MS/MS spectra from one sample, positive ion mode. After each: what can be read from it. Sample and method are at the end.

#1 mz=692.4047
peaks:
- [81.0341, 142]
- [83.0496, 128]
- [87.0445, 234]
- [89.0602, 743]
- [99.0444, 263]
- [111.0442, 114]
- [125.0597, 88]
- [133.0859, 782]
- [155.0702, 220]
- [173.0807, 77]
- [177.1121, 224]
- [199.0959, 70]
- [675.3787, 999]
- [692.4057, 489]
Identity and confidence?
Low-mass fragments fit 155.0702 C8H11O3+, 133.0859 C6H13O3+, 125.0597 C7H9O2+, 111.0442 C6H7O2+, 99.0444 C5H7O2+, 89.0602 C4H9O2+, 87.0445 C4H7O2+, 83.0496 C5H7O+, 81.0341 C5H5O+. Often a marker: 133.0859 (polyethylene glycol unit), 89.0602 (polyethylene glycol unit); isomers are possible. tR 206 s.

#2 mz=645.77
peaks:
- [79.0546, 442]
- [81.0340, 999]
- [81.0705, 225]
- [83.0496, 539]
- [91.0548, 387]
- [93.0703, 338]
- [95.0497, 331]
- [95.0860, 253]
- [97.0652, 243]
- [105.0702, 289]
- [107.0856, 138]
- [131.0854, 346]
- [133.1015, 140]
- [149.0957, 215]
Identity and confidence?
Low-mass fragments fit 133.1015 C10H13+, 131.0854 C10H11+, 107.0856 C8H11+, 105.0702 C8H9+, 97.0652 C6H9O+, 95.0860 C7H11+, 95.0497 C6H7O+, 93.0703 C7H9+, 91.0548 C7H7+, 83.0496 C5H7O+, 81.0705 C6H9+, 81.0340 C5H5O+, 79.0546 C6H7+. Often a marker: 91.0548 (benzyl or tropylium); isomers are possible. tR 208 s.

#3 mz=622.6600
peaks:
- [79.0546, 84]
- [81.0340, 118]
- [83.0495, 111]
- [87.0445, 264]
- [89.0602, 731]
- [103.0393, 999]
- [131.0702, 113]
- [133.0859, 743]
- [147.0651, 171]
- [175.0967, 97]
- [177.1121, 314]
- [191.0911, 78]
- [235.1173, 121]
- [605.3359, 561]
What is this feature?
Low-mass fragments fit 133.0859 C6H13O3+, 131.0702 C6H11O3+, 103.0393 C4H7O3+, 89.0602 C4H9O2+, 87.0445 C4H7O2+, 83.0495 C5H7O+, 81.0340 C5H5O+, 79.0546 C6H7+. Often a marker: 133.0859 (polyethylene glycol unit), 89.0602 (polyethylene glycol unit); isomers are possible. tR 209 s.

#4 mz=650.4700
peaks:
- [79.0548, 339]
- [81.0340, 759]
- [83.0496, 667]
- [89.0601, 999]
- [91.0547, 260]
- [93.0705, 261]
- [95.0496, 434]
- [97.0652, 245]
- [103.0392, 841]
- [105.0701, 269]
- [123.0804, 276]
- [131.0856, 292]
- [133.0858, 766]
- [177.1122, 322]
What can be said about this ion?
Low-mass fragments fit 133.0858 C6H13O3+, 131.0856 C10H11+, 123.0804 C8H11O+, 105.0701 C8H9+, 103.0392 C4H7O3+, 97.0652 C6H9O+, 95.0496 C6H7O+, 93.0705 C7H9+, 91.0547 C7H7+, 89.0601 C4H9O2+, 83.0496 C5H7O+, 81.0340 C5H5O+, 79.0548 C6H7+. Often a marker: 133.0858 (polyethylene glycol unit), 91.0547 (benzyl or tropylium), 89.0601 (polyethylene glycol unit); isomers are possible. tR 210 s.

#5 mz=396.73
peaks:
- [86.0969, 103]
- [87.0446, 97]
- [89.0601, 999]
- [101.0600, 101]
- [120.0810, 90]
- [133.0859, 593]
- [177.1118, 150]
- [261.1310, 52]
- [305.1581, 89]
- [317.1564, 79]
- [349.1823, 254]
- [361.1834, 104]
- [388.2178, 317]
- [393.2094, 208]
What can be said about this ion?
Low-mass fragments fit 133.0859 C6H13O3+, 120.0810 C8H10N+, 101.0600 C5H9O2+, 89.0601 C4H9O2+, 87.0446 C4H7O2+, 86.0969 C5H12N+. Often a marker: 133.0859 (polyethylene glycol unit), 89.0601 (polyethylene glycol unit); isomers are possible. tR 210 s.

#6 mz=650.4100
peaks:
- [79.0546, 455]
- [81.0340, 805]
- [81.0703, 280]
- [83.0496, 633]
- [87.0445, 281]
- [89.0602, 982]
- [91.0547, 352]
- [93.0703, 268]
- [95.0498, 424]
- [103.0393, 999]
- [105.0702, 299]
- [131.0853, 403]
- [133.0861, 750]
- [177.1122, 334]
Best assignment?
Low-mass fragments fit 133.0861 C6H13O3+, 131.0853 C10H11+, 105.0702 C8H9+, 103.0393 C4H7O3+, 95.0498 C6H7O+, 93.0703 C7H9+, 91.0547 C7H7+, 89.0602 C4H9O2+, 87.0445 C4H7O2+, 83.0496 C5H7O+, 81.0703 C6H9+, 81.0340 C5H5O+, 79.0546 C6H7+. Often a marker: 133.0861 (polyethylene glycol unit), 91.0547 (benzyl or tropylium), 89.0602 (polyethylene glycol unit); isomers are possible. tR 210 s.

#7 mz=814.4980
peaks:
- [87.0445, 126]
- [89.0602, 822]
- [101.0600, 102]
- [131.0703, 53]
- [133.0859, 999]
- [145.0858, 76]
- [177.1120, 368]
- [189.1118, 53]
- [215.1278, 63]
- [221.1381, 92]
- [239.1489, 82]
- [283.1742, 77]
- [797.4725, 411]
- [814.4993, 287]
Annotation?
Low-mass fragments fit 133.0859 C6H13O3+, 131.0703 C6H11O3+, 101.0600 C5H9O2+, 89.0602 C4H9O2+, 87.0445 C4H7O2+. Often a marker: 133.0859 (polyethylene glycol unit), 89.0602 (polyethylene glycol unit); isomers are possible. tR 211 s.

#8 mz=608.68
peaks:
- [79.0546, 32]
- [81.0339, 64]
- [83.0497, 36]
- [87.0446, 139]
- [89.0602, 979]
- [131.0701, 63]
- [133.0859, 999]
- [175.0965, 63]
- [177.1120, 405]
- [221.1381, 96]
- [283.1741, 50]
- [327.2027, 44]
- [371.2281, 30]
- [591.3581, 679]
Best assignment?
Low-mass fragments fit 133.0859 C6H13O3+, 89.0602 C4H9O2+, 87.0446 C4H7O2+, 81.0339 C5H5O+. Often a marker: 133.0859 (polyethylene glycol unit), 89.0602 (polyethylene glycol unit); isomers are possible. tR 214 s.

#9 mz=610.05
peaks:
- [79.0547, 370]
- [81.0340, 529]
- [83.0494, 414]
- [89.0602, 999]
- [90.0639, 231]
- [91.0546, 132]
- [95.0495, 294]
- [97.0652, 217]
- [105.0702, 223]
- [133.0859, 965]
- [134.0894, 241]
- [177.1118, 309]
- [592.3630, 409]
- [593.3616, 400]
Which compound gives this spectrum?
Low-mass fragments fit 133.0859 C6H13O3+, 105.0702 C8H9+, 97.0652 C6H9O+, 95.0495 C6H7O+, 91.0546 C7H7+, 89.0602 C4H9O2+, 83.0494 C5H7O+, 81.0340 C5H5O+, 79.0547 C6H7+. Often a marker: 133.0859 (polyethylene glycol unit), 89.0602 (polyethylene glycol unit); isomers are possible. tR 215 s.

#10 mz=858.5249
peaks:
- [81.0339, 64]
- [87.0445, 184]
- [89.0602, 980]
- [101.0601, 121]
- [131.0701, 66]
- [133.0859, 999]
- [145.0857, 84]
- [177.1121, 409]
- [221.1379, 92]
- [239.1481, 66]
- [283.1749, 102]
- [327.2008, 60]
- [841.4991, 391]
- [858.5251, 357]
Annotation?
Low-mass fragments fit 133.0859 C6H13O3+, 101.0601 C5H9O2+, 89.0602 C4H9O2+, 87.0445 C4H7O2+, 81.0339 C5H5O+. Often a marker: 133.0859 (polyethylene glycol unit), 89.0602 (polyethylene glycol unit); isomers are possible. tR 215 s.

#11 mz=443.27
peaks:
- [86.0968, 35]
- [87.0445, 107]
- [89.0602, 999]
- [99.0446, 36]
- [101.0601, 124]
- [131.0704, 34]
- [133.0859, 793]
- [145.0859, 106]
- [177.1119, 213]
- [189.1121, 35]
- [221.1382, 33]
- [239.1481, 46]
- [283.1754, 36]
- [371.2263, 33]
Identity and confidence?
Low-mass fragments fit 145.0859 C7H13O3+, 133.0859 C6H13O3+, 101.0601 C5H9O2+, 89.0602 C4H9O2+, 87.0445 C4H7O2+. Often a marker: 133.0859 (polyethylene glycol unit), 89.0602 (polyethylene glycol unit); isomers are possible. tR 215 s.

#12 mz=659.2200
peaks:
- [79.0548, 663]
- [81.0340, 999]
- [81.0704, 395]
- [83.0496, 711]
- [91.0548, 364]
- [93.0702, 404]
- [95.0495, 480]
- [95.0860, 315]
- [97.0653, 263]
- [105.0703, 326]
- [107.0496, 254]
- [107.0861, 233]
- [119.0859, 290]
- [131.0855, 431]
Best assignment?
Low-mass fragments fit 131.0855 C10H11+, 119.0859 C9H11+, 107.0861 C8H11+, 107.0496 C7H7O+, 105.0703 C8H9+, 97.0653 C6H9O+, 95.0860 C7H11+, 95.0495 C6H7O+, 93.0702 C7H9+, 91.0548 C7H7+, 83.0496 C5H7O+, 81.0704 C6H9+, 81.0340 C5H5O+, 79.0548 C6H7+. Often a marker: 91.0548 (benzyl or tropylium); isomers are possible. tR 215 s.

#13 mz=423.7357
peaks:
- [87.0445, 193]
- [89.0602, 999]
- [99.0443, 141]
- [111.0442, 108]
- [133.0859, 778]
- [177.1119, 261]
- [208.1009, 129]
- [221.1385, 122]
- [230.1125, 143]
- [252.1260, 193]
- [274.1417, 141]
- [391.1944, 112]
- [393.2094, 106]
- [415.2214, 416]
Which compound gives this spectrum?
Low-mass fragments fit 133.0859 C6H13O3+, 111.0442 C6H7O2+, 99.0443 C5H7O2+, 89.0602 C4H9O2+, 87.0445 C4H7O2+. Often a marker: 133.0859 (polyethylene glycol unit), 89.0602 (polyethylene glycol unit); isomers are possible. tR 217 s.

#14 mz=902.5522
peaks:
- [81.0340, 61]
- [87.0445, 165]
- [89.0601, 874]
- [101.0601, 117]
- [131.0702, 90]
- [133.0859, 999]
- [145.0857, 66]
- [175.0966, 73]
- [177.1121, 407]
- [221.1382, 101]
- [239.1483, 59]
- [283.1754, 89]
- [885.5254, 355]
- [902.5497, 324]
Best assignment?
Low-mass fragments fit 133.0859 C6H13O3+, 131.0702 C6H11O3+, 101.0601 C5H9O2+, 89.0601 C4H9O2+, 87.0445 C4H7O2+, 81.0340 C5H5O+. Often a marker: 133.0859 (polyethylene glycol unit), 89.0601 (polyethylene glycol unit); isomers are possible. tR 218 s.

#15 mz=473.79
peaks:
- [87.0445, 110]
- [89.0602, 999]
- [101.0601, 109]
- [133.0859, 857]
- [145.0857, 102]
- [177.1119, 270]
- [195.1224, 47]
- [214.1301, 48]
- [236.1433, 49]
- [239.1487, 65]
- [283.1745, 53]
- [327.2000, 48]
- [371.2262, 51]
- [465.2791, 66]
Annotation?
Low-mass fragments fit 133.0859 C6H13O3+, 101.0601 C5H9O2+, 89.0602 C4H9O2+, 87.0445 C4H7O2+. Often a marker: 133.0859 (polyethylene glycol unit), 89.0602 (polyethylene glycol unit); isomers are possible. tR 219 s.

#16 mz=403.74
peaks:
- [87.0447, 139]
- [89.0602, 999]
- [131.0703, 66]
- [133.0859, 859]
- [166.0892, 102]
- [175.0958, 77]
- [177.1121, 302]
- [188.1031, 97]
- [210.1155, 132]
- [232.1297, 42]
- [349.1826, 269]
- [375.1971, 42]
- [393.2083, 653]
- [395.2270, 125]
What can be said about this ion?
Low-mass fragments fit 133.0859 C6H13O3+, 131.0703 C6H11O3+, 89.0602 C4H9O2+, 87.0447 C4H7O2+. Often a marker: 133.0859 (polyethylene glycol unit), 89.0602 (polyethylene glycol unit); isomers are possible. tR 225 s.

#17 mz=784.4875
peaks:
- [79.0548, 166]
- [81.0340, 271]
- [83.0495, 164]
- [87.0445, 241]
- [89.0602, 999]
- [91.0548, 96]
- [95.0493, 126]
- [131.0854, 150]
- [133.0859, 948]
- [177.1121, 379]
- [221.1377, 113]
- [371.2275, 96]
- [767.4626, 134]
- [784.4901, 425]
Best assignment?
Low-mass fragments fit 133.0859 C6H13O3+, 131.0854 C10H11+, 95.0493 C6H7O+, 91.0548 C7H7+, 89.0602 C4H9O2+, 87.0445 C4H7O2+, 83.0495 C5H7O+, 81.0340 C5H5O+, 79.0548 C6H7+. Often a marker: 133.0859 (polyethylene glycol unit), 89.0602 (polyethylene glycol unit); isomers are possible. tR 226 s.

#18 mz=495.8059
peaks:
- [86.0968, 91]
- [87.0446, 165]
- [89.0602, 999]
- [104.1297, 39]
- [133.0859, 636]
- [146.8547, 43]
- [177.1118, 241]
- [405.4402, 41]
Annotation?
Low-mass fragments fit 133.0859 C6H13O3+, 89.0602 C4H9O2+, 87.0446 C4H7O2+, 86.0968 C5H12N+. Often a marker: 133.0859 (polyethylene glycol unit), 89.0602 (polyethylene glycol unit); isomers are possible. tR 228 s.

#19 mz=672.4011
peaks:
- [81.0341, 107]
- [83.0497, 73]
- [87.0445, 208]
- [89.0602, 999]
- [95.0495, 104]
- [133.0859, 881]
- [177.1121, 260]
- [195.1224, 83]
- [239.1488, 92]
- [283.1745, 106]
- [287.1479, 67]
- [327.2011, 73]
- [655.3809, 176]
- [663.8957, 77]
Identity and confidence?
Low-mass fragments fit 133.0859 C6H13O3+, 95.0495 C6H7O+, 89.0602 C4H9O2+, 87.0445 C4H7O2+, 83.0497 C5H7O+, 81.0341 C5H5O+. Often a marker: 133.0859 (polyethylene glycol unit), 89.0602 (polyethylene glycol unit); isomers are possible. tR 228 s.

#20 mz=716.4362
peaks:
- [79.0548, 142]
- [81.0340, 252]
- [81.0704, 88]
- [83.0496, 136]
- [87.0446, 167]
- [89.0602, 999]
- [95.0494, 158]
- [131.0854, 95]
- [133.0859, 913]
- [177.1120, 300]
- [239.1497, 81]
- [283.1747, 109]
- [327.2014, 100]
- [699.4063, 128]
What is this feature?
Low-mass fragments fit 133.0859 C6H13O3+, 131.0854 C10H11+, 95.0494 C6H7O+, 89.0602 C4H9O2+, 87.0446 C4H7O2+, 83.0496 C5H7O+, 81.0704 C6H9+, 81.0340 C5H5O+, 79.0548 C6H7+. Often a marker: 133.0859 (polyethylene glycol unit), 89.0602 (polyethylene glycol unit); isomers are possible. tR 229 s.

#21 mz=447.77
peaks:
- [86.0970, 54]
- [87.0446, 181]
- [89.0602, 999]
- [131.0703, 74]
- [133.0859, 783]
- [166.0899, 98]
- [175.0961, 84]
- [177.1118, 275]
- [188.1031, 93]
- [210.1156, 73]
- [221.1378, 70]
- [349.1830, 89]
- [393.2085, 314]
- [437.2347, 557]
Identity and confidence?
Low-mass fragments fit 133.0859 C6H13O3+, 131.0703 C6H11O3+, 89.0602 C4H9O2+, 87.0446 C4H7O2+, 86.0970 C5H12N+. Often a marker: 133.0859 (polyethylene glycol unit), 89.0602 (polyethylene glycol unit); isomers are possible. tR 230 s.

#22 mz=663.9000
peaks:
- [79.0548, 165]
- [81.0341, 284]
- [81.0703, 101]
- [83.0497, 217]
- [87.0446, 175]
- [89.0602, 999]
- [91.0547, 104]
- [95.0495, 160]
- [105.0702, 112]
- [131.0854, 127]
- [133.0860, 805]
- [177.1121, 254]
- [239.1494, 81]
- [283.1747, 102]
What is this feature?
Low-mass fragments fit 133.0860 C6H13O3+, 131.0854 C10H11+, 105.0702 C8H9+, 95.0495 C6H7O+, 91.0547 C7H7+, 89.0602 C4H9O2+, 87.0446 C4H7O2+, 83.0497 C5H7O+, 81.0703 C6H9+, 81.0341 C5H5O+, 79.0548 C6H7+. Often a marker: 133.0860 (polyethylene glycol unit), 89.0602 (polyethylene glycol unit); isomers are possible. tR 232 s.

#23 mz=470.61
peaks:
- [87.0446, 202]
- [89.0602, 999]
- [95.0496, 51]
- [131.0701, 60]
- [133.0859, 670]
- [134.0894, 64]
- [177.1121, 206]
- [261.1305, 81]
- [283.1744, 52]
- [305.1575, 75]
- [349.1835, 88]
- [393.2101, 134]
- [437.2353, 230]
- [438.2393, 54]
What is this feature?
Low-mass fragments fit 133.0859 C6H13O3+, 95.0496 C6H7O+, 89.0602 C4H9O2+, 87.0446 C4H7O2+. Often a marker: 133.0859 (polyethylene glycol unit), 89.0602 (polyethylene glycol unit); isomers are possible. tR 232 s.

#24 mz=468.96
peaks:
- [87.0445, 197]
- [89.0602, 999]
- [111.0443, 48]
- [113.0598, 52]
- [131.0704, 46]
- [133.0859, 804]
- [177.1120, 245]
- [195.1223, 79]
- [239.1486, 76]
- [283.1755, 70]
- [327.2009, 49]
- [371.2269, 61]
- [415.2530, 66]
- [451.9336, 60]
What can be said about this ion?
Low-mass fragments fit 133.0859 C6H13O3+, 113.0598 C6H9O2+, 89.0602 C4H9O2+, 87.0445 C4H7O2+. Often a marker: 133.0859 (polyethylene glycol unit), 89.0602 (polyethylene glycol unit); isomers are possible. tR 232 s.

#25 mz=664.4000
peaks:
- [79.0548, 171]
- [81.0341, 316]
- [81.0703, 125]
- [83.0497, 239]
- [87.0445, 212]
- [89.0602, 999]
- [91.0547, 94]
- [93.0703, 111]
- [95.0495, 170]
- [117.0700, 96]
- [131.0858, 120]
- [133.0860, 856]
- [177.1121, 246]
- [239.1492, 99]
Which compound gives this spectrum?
Low-mass fragments fit 133.0860 C6H13O3+, 131.0858 C10H11+, 117.0700 C9H9+, 95.0495 C6H7O+, 93.0703 C7H9+, 91.0547 C7H7+, 89.0602 C4H9O2+, 87.0445 C4H7O2+, 83.0497 C5H7O+, 81.0703 C6H9+, 81.0341 C5H5O+, 79.0548 C6H7+. Often a marker: 133.0860 (polyethylene glycol unit), 89.0602 (polyethylene glycol unit); isomers are possible. tR 233 s.

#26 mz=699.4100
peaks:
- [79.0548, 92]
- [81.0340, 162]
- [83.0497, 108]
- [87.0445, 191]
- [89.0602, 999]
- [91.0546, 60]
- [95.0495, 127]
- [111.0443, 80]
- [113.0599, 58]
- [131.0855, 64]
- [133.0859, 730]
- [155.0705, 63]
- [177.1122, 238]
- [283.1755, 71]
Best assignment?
Low-mass fragments fit 155.0705 C8H11O3+, 133.0859 C6H13O3+, 131.0855 C10H11+, 113.0599 C6H9O2+, 111.0443 C6H7O2+, 95.0495 C6H7O+, 91.0546 C7H7+, 89.0602 C4H9O2+, 87.0445 C4H7O2+, 83.0497 C5H7O+, 81.0340 C5H5O+, 79.0548 C6H7+. Often a marker: 133.0859 (polyethylene glycol unit), 89.0602 (polyethylene glycol unit); isomers are possible. tR 233 s.

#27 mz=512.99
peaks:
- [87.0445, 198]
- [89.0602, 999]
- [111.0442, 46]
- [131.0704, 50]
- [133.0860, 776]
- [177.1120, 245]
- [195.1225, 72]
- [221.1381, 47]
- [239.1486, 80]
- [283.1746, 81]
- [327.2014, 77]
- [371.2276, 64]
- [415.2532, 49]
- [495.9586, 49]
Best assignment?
Low-mass fragments fit 133.0860 C6H13O3+, 131.0704 C6H11O3+, 89.0602 C4H9O2+, 87.0445 C4H7O2+. Often a marker: 133.0860 (polyethylene glycol unit), 89.0602 (polyethylene glycol unit); isomers are possible. tR 236 s.

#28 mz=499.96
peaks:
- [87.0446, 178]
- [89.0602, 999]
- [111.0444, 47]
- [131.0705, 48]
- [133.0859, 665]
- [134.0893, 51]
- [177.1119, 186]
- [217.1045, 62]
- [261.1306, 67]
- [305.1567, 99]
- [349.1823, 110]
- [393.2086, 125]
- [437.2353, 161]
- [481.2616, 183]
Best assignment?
Low-mass fragments fit 133.0859 C6H13O3+, 89.0602 C4H9O2+, 87.0446 C4H7O2+. Often a marker: 133.0859 (polyethylene glycol unit), 89.0602 (polyethylene glycol unit); isomers are possible. tR 236 s.

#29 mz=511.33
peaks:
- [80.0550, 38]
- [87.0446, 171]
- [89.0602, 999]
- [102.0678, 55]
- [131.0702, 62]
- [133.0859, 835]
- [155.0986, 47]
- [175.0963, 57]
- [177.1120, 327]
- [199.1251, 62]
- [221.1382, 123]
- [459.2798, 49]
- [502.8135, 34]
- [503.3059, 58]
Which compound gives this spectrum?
Low-mass fragments fit 133.0859 C6H13O3+, 131.0702 C6H11O3+, 89.0602 C4H9O2+, 87.0446 C4H7O2+. Often a marker: 133.0859 (polyethylene glycol unit), 89.0602 (polyethylene glycol unit); isomers are possible. tR 236 s.

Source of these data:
Species: Homo sapiens
MS platform: Q Exactive
Study design: Fecal samples from participants of a citizen-science gut microbiome project (American Gut and UK gut) were analysed by mass spectrometry.
Run details: material: feces; method: Q Exactive
Project: AMG SeedGrant
MassIVE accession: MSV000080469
